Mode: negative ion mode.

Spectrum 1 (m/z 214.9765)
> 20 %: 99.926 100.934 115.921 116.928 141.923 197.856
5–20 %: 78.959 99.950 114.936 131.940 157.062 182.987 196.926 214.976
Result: Reads as inorganic or metal-containing ion. Eluted at 9.1 min. Collision energy 40.

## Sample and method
Acquired on: Thermo Q Exactive HF-X Orbitrap
Study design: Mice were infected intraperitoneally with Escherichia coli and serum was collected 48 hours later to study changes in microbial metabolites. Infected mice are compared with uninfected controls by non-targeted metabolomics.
Run type: pooled QC
Method: negative ion data-dependent MS/MS
Run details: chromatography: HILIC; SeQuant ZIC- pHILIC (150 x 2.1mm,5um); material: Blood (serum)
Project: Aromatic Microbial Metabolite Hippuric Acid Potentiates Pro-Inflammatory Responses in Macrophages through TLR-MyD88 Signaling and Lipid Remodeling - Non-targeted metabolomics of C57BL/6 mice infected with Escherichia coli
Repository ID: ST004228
